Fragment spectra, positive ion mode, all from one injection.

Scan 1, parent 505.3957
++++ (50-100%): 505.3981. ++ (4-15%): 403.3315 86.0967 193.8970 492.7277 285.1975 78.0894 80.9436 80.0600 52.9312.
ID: Tentative composition C28H54N2NaO4+. Another ion of the same compound would help confirm this. RT 12.0 min.

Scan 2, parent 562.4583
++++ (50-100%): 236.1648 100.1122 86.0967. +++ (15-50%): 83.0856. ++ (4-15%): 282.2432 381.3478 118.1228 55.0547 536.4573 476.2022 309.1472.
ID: Small ions: 118.1228 C6H16NO+, 100.1122 C6H14N+, 86.0967 C5H12N+, 83.0856 C6H11+, 55.0547 C4H7+. Possible markers: 86.0967 (leucine or isoleucine immonium). Ranked ion formulas (unconfirmed): C33H60N3O4+ (90% of fragment height); C31H65NO5P+ (84% of fragment height). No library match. RT 11.9 min.

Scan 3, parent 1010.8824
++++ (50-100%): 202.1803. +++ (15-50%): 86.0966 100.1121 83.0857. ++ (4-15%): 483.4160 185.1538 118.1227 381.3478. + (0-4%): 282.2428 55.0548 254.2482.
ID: Small ions: 118.1227 C6H16NO+, 100.1121 C6H14N+, 86.0966 C5H12N+, 83.0857 C6H11+. Possible markers: 86.0966 (leucine or isoleucine immonium). No formula scored well. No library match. RT 11.9 min.

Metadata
Organism or sample type: Paenibacillus peoriae
MS platform: Q Exactive
Study design: Three Paenibacillus species were grown in spent coffee grounds and sampled over an 8-day incubation. Uninoculated coffee grounds and culture medium blanks serve as controls to see how each bacterium changes the coffee metabolome.
Time: 8 days
Treatment: inoculated with Paenibacillus
Extract: methanol-water 4:1
Method: C18 positive mode Q Exactive
Material: spent coffee grounds
Title: Paenibacillus in spent coffee grounds
